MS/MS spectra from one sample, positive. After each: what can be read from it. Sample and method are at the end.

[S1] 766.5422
# Dominant (40-100%)
184.0747 [C12H10NO+] 625.5236
# Intermediate (10-40%)
339.2917 [C24H37N+•] 340.2929 393.3062 626.5184 627.5359 [C41H71O4+ loss of C2H6NO4P]
# Minor (0-10%)
105.0717 203.1838 239.2367 [C16H31O+] 265.2488 269.2295 341.3092 467.4168
Annotation?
Ion formula C43H77NO8P+; adduct and structure open. This scan alone may not settle the call. Elutes at 531 s.

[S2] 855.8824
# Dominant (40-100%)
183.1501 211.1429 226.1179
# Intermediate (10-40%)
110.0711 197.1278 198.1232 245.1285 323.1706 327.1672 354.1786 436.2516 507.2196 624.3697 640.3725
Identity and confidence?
Fragments with one fitting formula: 110.0711 C5H8N3+. Elutes at 303 s.

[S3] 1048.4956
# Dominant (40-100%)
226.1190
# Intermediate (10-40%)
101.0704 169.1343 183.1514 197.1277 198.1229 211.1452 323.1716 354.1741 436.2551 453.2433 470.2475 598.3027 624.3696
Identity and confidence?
Fragments with one fitting formula: 169.1343 C9H17N2O+, 101.0704 C4H9N2O+. Elutes at 303 s.

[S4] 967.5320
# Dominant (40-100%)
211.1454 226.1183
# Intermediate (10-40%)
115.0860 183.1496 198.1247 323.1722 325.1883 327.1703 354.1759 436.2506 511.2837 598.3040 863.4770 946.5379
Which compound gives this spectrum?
Fragments with one fitting formula: 115.0860 C5H11N2O+. Elutes at 304 s.

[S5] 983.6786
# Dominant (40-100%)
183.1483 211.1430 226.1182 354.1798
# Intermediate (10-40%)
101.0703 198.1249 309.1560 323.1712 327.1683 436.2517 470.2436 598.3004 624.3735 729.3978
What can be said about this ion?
Fragments with one fitting formula: 101.0703 C4H9N2O+. Elutes at 300 s.

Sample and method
Organism: Homo sapiens
MS platform: maXis
Clinical group: healthy
Material: breast milk
Method: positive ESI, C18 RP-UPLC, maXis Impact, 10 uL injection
Extract: methanol-water (4:1)
